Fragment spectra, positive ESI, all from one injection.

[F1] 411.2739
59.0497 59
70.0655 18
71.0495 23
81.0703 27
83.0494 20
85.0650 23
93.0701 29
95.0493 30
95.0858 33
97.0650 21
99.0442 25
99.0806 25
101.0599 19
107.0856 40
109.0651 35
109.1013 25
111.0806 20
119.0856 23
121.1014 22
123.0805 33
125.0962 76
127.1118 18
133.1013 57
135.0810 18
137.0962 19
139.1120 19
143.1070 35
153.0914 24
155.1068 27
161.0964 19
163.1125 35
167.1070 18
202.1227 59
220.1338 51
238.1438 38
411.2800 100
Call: Fragments with one fitting formula: 163.1125 C11H15O+, 155.1068 C9H15O2+, 153.0914 C9H13O2+, 143.1070 C8H15O2+, 139.1120 C9H15O+, 137.0962 C9H13O+, 135.0810 C9H11O+, 133.1013 C10H13+, 127.1118 C8H15O+, 125.0962 C8H13O+, 123.0805 C8H11O+, 121.1014 C9H13+, 119.0856 C9H11+, 111.0806 C7H11O+, 109.1013 C8H13+, 109.0651 C7H9O+, 107.0856 C8H11+, 101.0599 C5H9O2+, 99.0806 C6H11O+, 99.0442 C5H7O2+, 97.0650 C6H9O+, 95.0858 C7H11+, 95.0493 C6H7O+, 93.0701 C7H9+, 85.0650 C5H9O+, 83.0494 C5H7O+, 81.0703 C6H9+, 71.0495 C4H7O+, 70.0655 C4H8N+, 59.0497 C3H7O+. Possible markers: 70.0655 (proline immonium). No formula scored well. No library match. RT = 3.9 min

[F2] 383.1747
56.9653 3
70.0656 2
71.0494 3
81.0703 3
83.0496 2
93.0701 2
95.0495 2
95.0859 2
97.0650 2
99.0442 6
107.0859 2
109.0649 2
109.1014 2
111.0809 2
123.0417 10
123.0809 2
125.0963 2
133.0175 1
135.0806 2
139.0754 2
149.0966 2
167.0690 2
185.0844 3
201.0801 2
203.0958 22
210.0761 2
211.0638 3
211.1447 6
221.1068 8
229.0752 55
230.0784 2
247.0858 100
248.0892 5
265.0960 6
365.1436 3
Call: Fragments with one fitting formula: 99.0442 C5H7O2+. Tentative formulas, best first: C17H27N4O4S+, score 0.11. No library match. RT = 4.0 min

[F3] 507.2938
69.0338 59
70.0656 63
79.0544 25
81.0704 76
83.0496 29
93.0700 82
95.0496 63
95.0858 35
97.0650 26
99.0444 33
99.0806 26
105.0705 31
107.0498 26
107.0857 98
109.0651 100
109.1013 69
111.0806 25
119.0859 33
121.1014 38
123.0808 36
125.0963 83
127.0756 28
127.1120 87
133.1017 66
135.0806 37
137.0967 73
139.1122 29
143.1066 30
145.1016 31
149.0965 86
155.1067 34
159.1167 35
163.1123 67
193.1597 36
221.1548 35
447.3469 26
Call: Fragments with one fitting formula: 163.1123 C11H15O+, 159.1167 C12H15+, 155.1067 C9H15O2+, 149.0965 C10H13O+, 145.1016 C11H13+, 143.1066 C8H15O2+, 139.1122 C9H15O+, 137.0967 C9H13O+, 135.0806 C9H11O+, 133.1017 C10H13+, 127.1120 C8H15O+, 127.0756 C7H11O2+, 125.0963 C8H13O+, 123.0808 C8H11O+, 121.1014 C9H13+, 119.0859 C9H11+, 111.0806 C7H11O+, 109.1013 C8H13+, 109.0651 C7H9O+, 107.0857 C8H11+, 107.0498 C7H7O+, 105.0705 C8H9+, 99.0806 C6H11O+, 99.0444 C5H7O2+, 97.0650 C6H9O+, 95.0858 C7H11+, 95.0496 C6H7O+, 93.0700 C7H9+, 83.0496 C5H7O+, 81.0704 C6H9+, 79.0544 C6H7+, 70.0656 C4H8N+, 69.0338 C4H5O+. Possible markers: 70.0656 (proline immonium). No formula scored well. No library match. RT = 4.0 min

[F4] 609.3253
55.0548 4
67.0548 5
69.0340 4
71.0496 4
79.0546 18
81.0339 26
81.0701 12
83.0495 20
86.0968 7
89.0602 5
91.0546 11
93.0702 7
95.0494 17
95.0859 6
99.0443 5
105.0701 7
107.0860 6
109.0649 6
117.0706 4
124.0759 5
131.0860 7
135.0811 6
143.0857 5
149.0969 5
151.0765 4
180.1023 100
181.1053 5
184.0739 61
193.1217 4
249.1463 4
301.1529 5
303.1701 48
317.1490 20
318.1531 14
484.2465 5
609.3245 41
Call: Fragments with one fitting formula: 135.0811 C9H11O+, 131.0860 C10H11+, 109.0649 C7H9O+, 107.0860 C8H11+, 105.0701 C8H9+, 95.0859 C7H11+, 95.0494 C6H7O+, 93.0702 C7H9+, 91.0546 C7H7+, 86.0968 C5H12N+, 83.0495 C5H7O+, 81.0701 C6H9+, 81.0339 C5H5O+, 79.0546 C6H7+, 67.0548 C5H7+. No formula scored well. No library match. RT = 4.0 min

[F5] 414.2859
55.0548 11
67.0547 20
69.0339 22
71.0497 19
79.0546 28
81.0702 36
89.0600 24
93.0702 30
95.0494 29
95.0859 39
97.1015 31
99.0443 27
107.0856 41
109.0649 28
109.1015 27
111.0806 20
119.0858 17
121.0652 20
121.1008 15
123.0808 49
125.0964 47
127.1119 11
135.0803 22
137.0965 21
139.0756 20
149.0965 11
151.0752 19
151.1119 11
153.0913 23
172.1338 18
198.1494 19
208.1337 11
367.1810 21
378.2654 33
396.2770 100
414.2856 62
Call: Losses from the precursor: H2O to 396.2770, 2 H2O to 378.2654. Fragments with one fitting formula: 172.1338 C9H18NO2+, 151.1119 C10H15O+, 149.0965 C10H13O+, 137.0965 C9H13O+, 135.0803 C9H11O+, 127.1119 C8H15O+, 125.0964 C8H13O+, 123.0808 C8H11O+, 121.1008 C9H13+, 121.0652 C8H9O+, 119.0858 C9H11+, 111.0806 C7H11O+, 109.1015 C8H13+, 109.0649 C7H9O+, 107.0856 C8H11+, 99.0443 C5H7O2+, 97.1015 C7H13+, 95.0859 C7H11+, 95.0494 C6H7O+, 93.0702 C7H9+, 89.0600 C4H9O2+, 81.0702 C6H9+, 79.0546 C6H7+, 71.0497 C4H7O+, 69.0339 C4H5O+, 67.0547 C5H7+, 55.0548 C4H7+. Possible markers: 89.0600 (polyethylene glycol unit). No formula scored well. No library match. RT = 4.0 min

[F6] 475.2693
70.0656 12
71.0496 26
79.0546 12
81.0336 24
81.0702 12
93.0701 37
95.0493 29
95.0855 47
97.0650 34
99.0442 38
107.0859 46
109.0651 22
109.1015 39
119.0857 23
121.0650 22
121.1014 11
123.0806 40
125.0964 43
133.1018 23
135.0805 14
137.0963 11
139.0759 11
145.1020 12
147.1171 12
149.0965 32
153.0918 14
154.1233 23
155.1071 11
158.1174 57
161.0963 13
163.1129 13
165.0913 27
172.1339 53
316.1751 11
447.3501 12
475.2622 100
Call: Fragments with one fitting formula: 172.1339 C9H18NO2+, 158.1174 C8H16NO2+, 155.1071 C9H15O2+, 154.1233 C9H16NO+, 153.0918 C9H13O2+, 149.0965 C10H13O+, 147.1171 C11H15+, 145.1020 C11H13+, 139.0759 C8H11O2+, 137.0963 C9H13O+, 135.0805 C9H11O+, 133.1018 C10H13+, 125.0964 C8H13O+, 123.0806 C8H11O+, 121.1014 C9H13+, 121.0650 C8H9O+, 119.0857 C9H11+, 109.1015 C8H13+, 109.0651 C7H9O+, 107.0859 C8H11+, 99.0442 C5H7O2+, 97.0650 C6H9O+, 95.0855 C7H11+, 95.0493 C6H7O+, 93.0701 C7H9+, 81.0702 C6H9+, 81.0336 C5H5O+, 79.0546 C6H7+, 71.0496 C4H7O+, 70.0656 C4H8N+. Possible markers: 70.0656 (proline immonium). No formula scored well. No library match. RT = 4.0 min

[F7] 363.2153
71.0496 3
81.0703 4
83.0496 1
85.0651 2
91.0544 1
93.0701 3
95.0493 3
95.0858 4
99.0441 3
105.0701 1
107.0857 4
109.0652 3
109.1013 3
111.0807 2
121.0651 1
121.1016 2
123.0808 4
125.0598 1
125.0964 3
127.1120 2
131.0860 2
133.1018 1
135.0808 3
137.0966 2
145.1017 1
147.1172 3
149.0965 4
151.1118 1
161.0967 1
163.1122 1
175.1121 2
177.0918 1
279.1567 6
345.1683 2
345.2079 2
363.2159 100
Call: Fragments with one fitting formula: 163.1122 C11H15O+, 151.1118 C10H15O+, 149.0965 C10H13O+, 147.1172 C11H15+, 145.1017 C11H13+, 137.0966 C9H13O+, 135.0808 C9H11O+, 133.1018 C10H13+, 131.0860 C10H11+, 127.1120 C8H15O+, 125.0964 C8H13O+, 125.0598 C7H9O2+, 123.0808 C8H11O+, 121.1016 C9H13+, 121.0651 C8H9O+, 111.0807 C7H11O+, 109.1013 C8H13+, 109.0652 C7H9O+, 107.0857 C8H11+, 105.0701 C8H9+, 99.0441 C5H7O2+, 95.0858 C7H11+, 95.0493 C6H7O+, 93.0701 C7H9+, 91.0544 C7H7+, 85.0651 C5H9O+, 83.0496 C5H7O+, 81.0703 C6H9+, 71.0496 C4H7O+. Possible markers: 91.0544 (benzyl or tropylium). No formula scored well. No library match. RT = 4.0 min

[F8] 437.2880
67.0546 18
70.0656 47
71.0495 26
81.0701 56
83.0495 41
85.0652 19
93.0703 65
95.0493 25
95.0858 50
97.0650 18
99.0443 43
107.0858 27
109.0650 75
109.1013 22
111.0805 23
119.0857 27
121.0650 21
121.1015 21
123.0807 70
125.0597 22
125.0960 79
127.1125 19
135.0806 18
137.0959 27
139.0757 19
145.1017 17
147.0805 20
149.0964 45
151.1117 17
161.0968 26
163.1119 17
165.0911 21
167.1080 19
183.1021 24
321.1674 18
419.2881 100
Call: Fragments with one fitting formula: 163.1119 C11H15O+, 151.1117 C10H15O+, 149.0964 C10H13O+, 145.1017 C11H13+, 139.0757 C8H11O2+, 137.0959 C9H13O+, 135.0806 C9H11O+, 127.1125 C8H15O+, 125.0960 C8H13O+, 125.0597 C7H9O2+, 123.0807 C8H11O+, 121.1015 C9H13+, 121.0650 C8H9O+, 119.0857 C9H11+, 111.0805 C7H11O+, 109.1013 C8H13+, 109.0650 C7H9O+, 107.0858 C8H11+, 99.0443 C5H7O2+, 97.0650 C6H9O+, 95.0858 C7H11+, 95.0493 C6H7O+, 93.0703 C7H9+, 85.0652 C5H9O+, 83.0495 C5H7O+, 81.0701 C6H9+, 71.0495 C4H7O+, 70.0656 C4H8N+, 67.0546 C5H7+. Possible markers: 70.0656 (proline immonium). No formula scored well. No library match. RT = 4.0 min

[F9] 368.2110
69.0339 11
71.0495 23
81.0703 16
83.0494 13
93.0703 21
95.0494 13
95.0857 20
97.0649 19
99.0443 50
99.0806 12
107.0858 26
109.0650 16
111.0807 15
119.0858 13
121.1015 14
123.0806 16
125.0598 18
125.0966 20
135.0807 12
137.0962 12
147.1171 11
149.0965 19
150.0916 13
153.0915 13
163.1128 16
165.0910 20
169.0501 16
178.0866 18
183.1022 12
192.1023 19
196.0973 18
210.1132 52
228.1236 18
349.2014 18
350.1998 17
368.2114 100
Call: Losses from the precursor: H2O to 350.1998. Fragments with one fitting formula: 153.0915 C9H13O2+, 150.0916 C9H12NO+, 149.0965 C10H13O+, 147.1171 C11H15+, 137.0962 C9H13O+, 135.0807 C9H11O+, 125.0966 C8H13O+, 125.0598 C7H9O2+, 123.0806 C8H11O+, 121.1015 C9H13+, 119.0858 C9H11+, 111.0807 C7H11O+, 109.0650 C7H9O+, 107.0858 C8H11+, 99.0806 C6H11O+, 99.0443 C5H7O2+, 97.0649 C6H9O+, 95.0857 C7H11+, 95.0494 C6H7O+, 93.0703 C7H9+, 83.0494 C5H7O+, 81.0703 C6H9+, 71.0495 C4H7O+, 69.0339 C4H5O+. No formula scored well. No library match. RT = 4.1 min

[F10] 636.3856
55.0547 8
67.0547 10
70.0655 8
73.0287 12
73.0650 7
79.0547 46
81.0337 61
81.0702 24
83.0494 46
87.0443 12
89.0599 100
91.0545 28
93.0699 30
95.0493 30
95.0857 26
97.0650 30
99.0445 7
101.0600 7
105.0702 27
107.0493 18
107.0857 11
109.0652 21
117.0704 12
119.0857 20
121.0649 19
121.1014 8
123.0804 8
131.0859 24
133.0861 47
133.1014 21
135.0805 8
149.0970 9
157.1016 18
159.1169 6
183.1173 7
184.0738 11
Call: Fragments with one fitting formula: 159.1169 C12H15+, 157.1016 C12H13+, 135.0805 C9H11O+, 133.1014 C10H13+, 133.0861 C6H13O3+, 131.0859 C10H11+, 123.0804 C8H11O+, 121.1014 C9H13+, 121.0649 C8H9O+, 119.0857 C9H11+, 117.0704 C9H9+, 109.0652 C7H9O+, 107.0857 C8H11+, 107.0493 C7H7O+, 105.0702 C8H9+, 101.0600 C5H9O2+, 99.0445 C5H7O2+, 97.0650 C6H9O+, 95.0857 C7H11+, 95.0493 C6H7O+, 93.0699 C7H9+, 91.0545 C7H7+, 89.0599 C4H9O2+, 87.0443 C4H7O2+, 83.0494 C5H7O+, 81.0702 C6H9+, 81.0337 C5H5O+, 79.0547 C6H7+, 73.0650 C4H9O+, 73.0287 C3H5O2+, 70.0655 C4H8N+, 67.0547 C5H7+, 55.0547 C4H7+. Possible markers: 133.0861 (polyethylene glycol unit), 91.0545 (benzyl or tropylium), 89.0599 (polyethylene glycol unit). Tentative formulas, best first: C33H54N3O9+, score 0.44. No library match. RT = 4.1 min

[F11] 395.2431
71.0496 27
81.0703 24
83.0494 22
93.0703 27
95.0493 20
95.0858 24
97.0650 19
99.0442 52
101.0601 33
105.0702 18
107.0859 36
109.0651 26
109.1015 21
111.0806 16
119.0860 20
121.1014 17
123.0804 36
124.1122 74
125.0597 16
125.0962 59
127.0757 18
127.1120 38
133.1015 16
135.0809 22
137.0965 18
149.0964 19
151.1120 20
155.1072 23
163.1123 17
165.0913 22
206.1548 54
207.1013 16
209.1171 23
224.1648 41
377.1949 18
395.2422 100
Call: Likely formula C22H34O6 ([M+H]+, ion C22H35O6+). Confidence 0.78. RT = 4.1 min.
Peak assignments: 395.2422 C22H35O6+ precursor; 209.1171 C12H17O3+; 207.1013 C12H15O3+; 165.0913 C10H13O2+; 163.1123 C11H15O+; 155.1072 C9H15O2+; 151.1120 C10H15O+; 149.0964 C10H13O+; 137.0965 C9H13O+; 135.0809 C9H11O+; 133.1015 C10H13+; 127.1120 C8H15O+; 127.0757 C7H11O2+; 125.0962 C8H13O+; 125.0597 C7H9O2+; 123.0804 C8H11O+; 121.1014 C9H13+; 119.0860 C9H11+; 111.0806 C7H11O+; 109.1015 C8H13+; 109.0651 C7H9O+; 107.0859 C8H11+; 105.0702 C8H9+; 101.0601 C5H9O2+; 99.0442 C5H7O2+; 97.0650 C6H9O+; 95.0858 C7H11+; 95.0493 C6H7O+; 93.0703 C7H9+; 83.0494 C5H7O+; 81.0703 C6H9+; 71.0496 C4H7O+

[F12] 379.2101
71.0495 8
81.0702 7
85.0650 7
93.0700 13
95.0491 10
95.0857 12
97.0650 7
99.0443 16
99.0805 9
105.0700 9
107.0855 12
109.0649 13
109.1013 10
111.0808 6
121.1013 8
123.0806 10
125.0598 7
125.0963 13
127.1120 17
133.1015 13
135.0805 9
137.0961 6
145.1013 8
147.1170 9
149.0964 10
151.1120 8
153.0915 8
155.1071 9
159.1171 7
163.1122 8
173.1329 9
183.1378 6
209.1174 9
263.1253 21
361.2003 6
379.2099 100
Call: Ion formula probably C19H32NaO6+. Another ion of the same compound would help confirm this. Confidence 0.56. RT = 4.1 min.
Peak assignments: 379.2099 C19H32NaO6+ precursor; 361.2003 C19H30NaO5+ (loss of H2O); 263.1253 C13H20NaO4+; 209.1174 C12H17O3+; 183.1378 C11H19O2+; 173.1329 C13H17+; 163.1122 C11H15O+; 159.1171 C12H15+; 155.1071 C9H15O2+; 153.0915 C9H13O2+; 151.1120 C10H15O+; 149.0964 C10H13O+; 147.1170 C11H15+; 145.1013 C11H13+; 137.0961 C9H13O+; 135.0805 C9H11O+; 133.1015 C10H13+; 127.1120 C8H15O+; 125.0963 C8H13O+; 125.0598 C7H9O2+; 123.0806 C8H11O+; 121.1013 C9H13+; 111.0808 C7H11O+; 109.1013 C8H13+; 109.0649 C7H9O+; 107.0855 C8H11+; 105.0700 C8H9+; 99.0805 C6H11O+; 99.0443 C5H7O2+; 97.0650 C6H9O+; 95.0857 C7H11+; 95.0491 C6H7O+; 93.0700 C7H9+; 85.0650 C5H9O+; 81.0702 C6H9+; 71.0495 C4H7O+

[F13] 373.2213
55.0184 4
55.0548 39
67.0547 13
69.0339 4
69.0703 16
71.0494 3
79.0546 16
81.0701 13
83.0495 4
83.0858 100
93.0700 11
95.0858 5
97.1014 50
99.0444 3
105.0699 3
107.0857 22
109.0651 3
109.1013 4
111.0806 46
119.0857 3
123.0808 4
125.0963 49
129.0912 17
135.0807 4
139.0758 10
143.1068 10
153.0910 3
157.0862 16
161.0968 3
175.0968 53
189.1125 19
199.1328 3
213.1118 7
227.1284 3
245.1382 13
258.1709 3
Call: Ion formula probably C19H33O7+. Confidence 0.88. RT = 4.1 min.
Peak assignments: 245.1382 C12H21O5+; 213.1118 C11H17O4+; 189.1125 C9H17O4+; 175.0968 C8H15O4+; 157.0862 C8H13O3+; 143.1068 C8H15O2+; 139.0758 C8H11O2+; 129.0912 C7H13O2+; 125.0963 C8H13O+; 123.0808 C8H11O+; 111.0806 C7H11O+; 109.1013 C8H13+; 107.0857 C8H11+; 97.1014 C7H13+; 95.0858 C7H11+; 93.0700 C7H9+; 83.0858 C6H11+; 83.0495 C5H7O+; 81.0701 C6H9+; 79.0546 C6H7+; 69.0703 C5H9+; 69.0339 C4H5O+; 67.0547 C5H7+; 55.0548 C4H7+

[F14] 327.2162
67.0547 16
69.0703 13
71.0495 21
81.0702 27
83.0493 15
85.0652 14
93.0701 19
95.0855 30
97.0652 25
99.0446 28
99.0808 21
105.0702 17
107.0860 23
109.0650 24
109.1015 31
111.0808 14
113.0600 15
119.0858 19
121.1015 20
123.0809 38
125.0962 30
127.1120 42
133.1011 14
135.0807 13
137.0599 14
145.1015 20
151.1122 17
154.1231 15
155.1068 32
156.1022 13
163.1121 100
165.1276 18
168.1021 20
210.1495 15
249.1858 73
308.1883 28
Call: Likely formula C18H30O5 ([M+H]+, ion C18H31O5+). Confidence 0.78. RT = 4.1 min.
Peak assignments: 249.1858 C16H25O2+ (loss of C2H6O3); 165.1276 C11H17O+; 163.1121 C11H15O+; 155.1068 C9H15O2+; 151.1122 C10H15O+; 145.1015 C11H13+; 137.0599 C8H9O2+; 135.0807 C9H11O+; 133.1011 C10H13+; 127.1120 C8H15O+; 125.0962 C8H13O+; 123.0809 C8H11O+; 121.1015 C9H13+; 119.0858 C9H11+; 113.0600 C6H9O2+; 111.0808 C7H11O+; 109.1015 C8H13+; 109.0650 C7H9O+; 107.0860 C8H11+; 105.0702 C8H9+; 99.0808 C6H11O+; 99.0446 C5H7O2+; 97.0652 C6H9O+; 95.0855 C7H11+; 93.0701 C7H9+; 85.0652 C5H9O+; 83.0493 C5H7O+; 81.0702 C6H9+; 71.0495 C4H7O+; 69.0703 C5H9+; 67.0547 C5H7+

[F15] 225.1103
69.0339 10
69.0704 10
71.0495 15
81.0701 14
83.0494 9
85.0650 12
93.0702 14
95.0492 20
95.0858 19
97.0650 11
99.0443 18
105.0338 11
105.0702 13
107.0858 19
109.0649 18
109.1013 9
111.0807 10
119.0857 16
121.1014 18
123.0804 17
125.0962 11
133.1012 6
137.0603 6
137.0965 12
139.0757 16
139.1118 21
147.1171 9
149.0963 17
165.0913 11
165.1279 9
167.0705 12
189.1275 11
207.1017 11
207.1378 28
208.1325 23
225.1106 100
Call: Ion formula probably C10H18NaO4+. The call may need more than this one scan. Confidence 0.59. RT = 4.1 min.
Peak assignments: 225.1106 C10H18NaO4+ precursor; 165.0913 C10H13O2+ (loss of H5NaO2); 149.0963 C10H13O+ (loss of H5NaO3); 139.1118 C9H15O+ (loss of CH3NaO3); 139.0757 C8H11O2+ (loss of C2H7NaO2); 137.0965 C9H13O+ (loss of CH5NaO3); 137.0603 C8H9O2+ (loss of C2H9NaO2); 133.1012 C10H13+ (loss of H5NaO4); 125.0962 C8H13O+; 123.0804 C8H11O+; 121.1014 C9H13+; 119.0857 C9H11+; 111.0807 C7H11O+; 109.1013 C8H13+; 109.0649 C7H9O+; 107.0858 C8H11+; 105.0702 C8H9+; 105.0338 C7H5O+; 99.0443 C5H7O2+; 97.0650 C6H9O+; 95.0858 C7H11+; 95.0492 C6H7O+; 93.0702 C7H9+; 85.0650 C5H9O+; 83.0494 C5H7O+; 81.0701 C6H9+; 71.0495 C4H7O+; 69.0704 C5H9+; 69.0339 C4H5O+

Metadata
Organism or sample type: Homo sapiens
Mass spectrometer: Q Exactive
Preparation in this study: Swabs extracted with 100% water, 50% or 90% ethanol, or 50% or 90% methanol; C18 reversed-phase UHPLC, Q Exactive, positive mode LC-MS/MS.
Run details: swab type: S3; method: C18 RP-UHPLC Q Exactive positive; material: feces; extract: 100% water
Project: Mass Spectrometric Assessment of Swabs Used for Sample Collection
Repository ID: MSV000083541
